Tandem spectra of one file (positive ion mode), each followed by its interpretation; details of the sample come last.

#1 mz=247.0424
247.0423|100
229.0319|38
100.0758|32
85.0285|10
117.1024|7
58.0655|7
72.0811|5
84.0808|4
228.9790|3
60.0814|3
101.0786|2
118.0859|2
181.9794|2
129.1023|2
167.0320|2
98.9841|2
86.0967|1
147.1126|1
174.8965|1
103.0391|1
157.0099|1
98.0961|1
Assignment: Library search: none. Candidate ion formulas, none certain: C5H15N2O5S2+ (score 0.21, explains 75%). Neutral losses: H2O to 229.0319. By mass alone: 85.0285 C4H5O2+. Commonly read as 85.0285 (the acylcarnitine marker), though other structures fit. Elutes at 17 s.

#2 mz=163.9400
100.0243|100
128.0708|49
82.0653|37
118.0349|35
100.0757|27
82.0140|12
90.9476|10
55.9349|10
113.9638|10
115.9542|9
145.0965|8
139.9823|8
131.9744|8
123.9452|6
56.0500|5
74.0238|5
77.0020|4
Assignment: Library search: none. No confident formula. Elutes at 13 s.

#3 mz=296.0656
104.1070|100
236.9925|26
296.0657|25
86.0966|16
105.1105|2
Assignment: [M+K]+ of C8H20NO6P, probably Glycero-3-phosphocholine, C[N+](C)(C)CCOP(=O)([O-])OCC(O)CO. Likely class: Glycerophospholipids. (p = 0.87). Elutes at 16 s.
Candidates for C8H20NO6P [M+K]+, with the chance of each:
0.87 Glycero-3-phosphocholine, C[N+](C)(C)CCOP(=O)([O-])OCC(O)CO
0.13 none of these
Peaks:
86.0966: C5H12N+
104.1070: C5H14NO+ choline
236.9925: C5H11KO6P+ from *CCOP(=O)([O-])OCC(O)CO
296.0657: C8H20KNO6P+ precursor

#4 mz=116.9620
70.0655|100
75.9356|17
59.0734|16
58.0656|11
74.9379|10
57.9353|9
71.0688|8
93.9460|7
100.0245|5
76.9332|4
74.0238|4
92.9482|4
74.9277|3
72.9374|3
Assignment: Reads as inorganic or metal-containing ion. This scan alone may not settle the call. (p = 0.78). Elutes at 14 s.

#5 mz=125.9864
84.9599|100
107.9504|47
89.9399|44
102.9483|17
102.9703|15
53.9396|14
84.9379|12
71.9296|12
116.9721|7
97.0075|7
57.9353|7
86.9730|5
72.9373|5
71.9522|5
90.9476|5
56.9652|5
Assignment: Reads as inorganic or metal-containing ion. (p = 0.80). Elutes at 8 s.

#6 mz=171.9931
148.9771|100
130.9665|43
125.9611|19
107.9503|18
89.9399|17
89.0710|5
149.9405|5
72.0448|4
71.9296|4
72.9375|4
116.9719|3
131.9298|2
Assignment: Reads as inorganic or metal-containing ion. (p = 0.80). Elutes at 6 s.

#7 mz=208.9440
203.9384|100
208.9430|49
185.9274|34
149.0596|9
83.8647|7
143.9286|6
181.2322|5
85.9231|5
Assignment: Reads as inorganic or metal-containing ion. (p = 0.80). Elutes at 4 s.

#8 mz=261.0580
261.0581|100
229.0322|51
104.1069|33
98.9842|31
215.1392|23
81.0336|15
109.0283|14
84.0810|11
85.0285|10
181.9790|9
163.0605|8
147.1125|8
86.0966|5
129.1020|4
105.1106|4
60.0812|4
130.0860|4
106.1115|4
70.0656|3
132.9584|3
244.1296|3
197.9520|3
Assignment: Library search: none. No confident formula. Neutral losses: CH4O to 229.0322. By mass alone: 109.0283 C6H5O2+, 85.0285 C4H5O2+, 81.0336 C5H5O+, 70.0656 C4H8N+, 60.0812 C3H10N+. Commonly read as 85.0285 (the acylcarnitine marker), though other structures fit. Elutes at 19 s.

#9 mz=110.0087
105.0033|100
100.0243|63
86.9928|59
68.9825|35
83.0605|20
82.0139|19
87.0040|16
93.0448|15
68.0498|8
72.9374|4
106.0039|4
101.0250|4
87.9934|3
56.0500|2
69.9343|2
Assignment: Reads as magnesium adduct ion (MgC3H4NO2+). (p = 0.96). Elutes at 13 s.

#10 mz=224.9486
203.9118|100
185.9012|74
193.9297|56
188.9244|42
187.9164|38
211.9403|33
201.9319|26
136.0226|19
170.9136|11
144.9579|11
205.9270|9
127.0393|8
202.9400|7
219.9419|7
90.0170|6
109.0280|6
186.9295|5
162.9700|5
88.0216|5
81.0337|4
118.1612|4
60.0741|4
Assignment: Reads as inorganic or metal-containing ion. (p = 0.80). Elutes at 19 s.

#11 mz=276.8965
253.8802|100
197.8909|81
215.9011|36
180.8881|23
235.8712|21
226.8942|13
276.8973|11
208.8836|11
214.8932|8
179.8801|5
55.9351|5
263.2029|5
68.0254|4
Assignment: Reads as inorganic or metal-containing ion. (p = 0.80). Elutes at 3 s.

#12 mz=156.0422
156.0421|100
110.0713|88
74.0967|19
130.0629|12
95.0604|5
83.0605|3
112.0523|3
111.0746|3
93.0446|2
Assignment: Reads as inorganic or metal-containing ion. This scan alone may not settle the call. (p = 0.78). Elutes at 15 s.

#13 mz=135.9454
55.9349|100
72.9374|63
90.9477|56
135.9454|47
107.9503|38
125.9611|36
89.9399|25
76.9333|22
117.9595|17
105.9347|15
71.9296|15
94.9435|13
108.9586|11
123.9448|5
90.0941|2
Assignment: Reads as inorganic or metal-containing ion. (p = 0.80). Elutes at 3 s.

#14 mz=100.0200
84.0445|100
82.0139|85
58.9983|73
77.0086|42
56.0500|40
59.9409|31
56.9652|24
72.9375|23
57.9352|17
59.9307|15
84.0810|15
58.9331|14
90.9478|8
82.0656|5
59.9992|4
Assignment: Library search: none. No confident formula. Elutes at 15 s.

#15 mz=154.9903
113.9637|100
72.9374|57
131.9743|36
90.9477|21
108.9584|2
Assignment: Reads as inorganic or metal-containing ion. (p = 0.80). Elutes at 2 s.

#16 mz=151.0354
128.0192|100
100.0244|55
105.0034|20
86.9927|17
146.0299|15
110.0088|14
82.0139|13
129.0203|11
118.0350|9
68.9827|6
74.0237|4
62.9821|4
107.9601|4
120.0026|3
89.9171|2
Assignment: Reads as magnesium adduct ion (MgC5H7N2O2+). This scan alone may not settle the call. (p = 0.77). Elutes at 14 s.

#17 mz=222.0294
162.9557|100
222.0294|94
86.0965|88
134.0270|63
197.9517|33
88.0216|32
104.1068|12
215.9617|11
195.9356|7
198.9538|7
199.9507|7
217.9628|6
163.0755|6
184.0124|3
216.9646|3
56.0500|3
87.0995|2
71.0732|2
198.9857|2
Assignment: [M+K]+ of C5H14NO4P; best candidate, uncertain: Phosphocholine, C[N+](C)(C)CCOP(=O)([O-])O. (p = 0.62). Elutes at 16 s.
Candidates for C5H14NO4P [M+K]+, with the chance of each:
0.62 Phosphocholine, C[N+](C)(C)CCOP(=O)([O-])O
0.38 none of these
Peaks:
86.0965: C5H12N+
104.1068: C5H14NO+
162.9557: C2H5KO4P+
222.0294: C5H14KNO4P+ precursor

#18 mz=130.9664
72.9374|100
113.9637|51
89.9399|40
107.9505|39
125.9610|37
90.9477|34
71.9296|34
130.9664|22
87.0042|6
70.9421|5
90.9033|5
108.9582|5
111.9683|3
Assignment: Reads as inorganic or metal-containing ion. (p = 0.80). Elutes at 2 s.

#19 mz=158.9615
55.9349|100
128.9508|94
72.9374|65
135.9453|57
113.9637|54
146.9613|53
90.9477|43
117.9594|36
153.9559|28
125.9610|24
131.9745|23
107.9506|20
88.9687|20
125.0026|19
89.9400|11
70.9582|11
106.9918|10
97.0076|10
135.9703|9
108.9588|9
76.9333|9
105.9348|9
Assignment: Reads as inorganic or metal-containing ion. (p = 0.80). Elutes at 12 s.

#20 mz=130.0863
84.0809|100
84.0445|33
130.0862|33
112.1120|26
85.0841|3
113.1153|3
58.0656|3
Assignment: [M+H]+ of C6H11NO2; best candidate, uncertain: Pipecolic acid, O=C(O)C1CCCCN1. (p = 0.68). Elutes at 14 s.
Candidates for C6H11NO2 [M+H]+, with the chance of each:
0.68 Pipecolic acid, O=C(O)C1CCCCN1
0.32 none of these
Peaks:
84.0445: C4H6NO+
84.0809: C5H10N+
130.0862: C6H12NO2+ precursor

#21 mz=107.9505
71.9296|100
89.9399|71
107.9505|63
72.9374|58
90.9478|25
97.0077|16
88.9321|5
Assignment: Reads as inorganic or metal-containing ion. (p = 0.80). Elutes at 4 s.

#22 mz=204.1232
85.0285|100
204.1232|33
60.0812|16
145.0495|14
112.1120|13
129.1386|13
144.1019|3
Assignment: Tentatively Acetylcarnitine, CC(=O)OC(CC(=O)O)C[N+](C)(C)C or a related isomer (C9H18NO4, [M]+). (p = 0.70). Elutes at 17 s.
Candidates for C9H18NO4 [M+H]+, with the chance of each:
0.30 Acetylcarnitine, CC(=O)OC(CC(=O)O)C[N+](C)(C)C
0.70 none of these
Peaks:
60.0812: C3H10N+
85.0285: C4H5O2+
112.1120: C7H14N+
145.0495: C6H9O4+
204.1232: C9H18NO4+ precursor

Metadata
Sample origin: Mus musculus
Mass spectrometer: Q Exactive
Preparation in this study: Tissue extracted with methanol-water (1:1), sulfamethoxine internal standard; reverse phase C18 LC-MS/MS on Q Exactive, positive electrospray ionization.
Sample: material: ovary; sex: female; method: C18 reverse phase, positive ESI, Q Exactive; extract: methanol-water (1:1)
Study: ABX 3D Mouse Plates 17-21
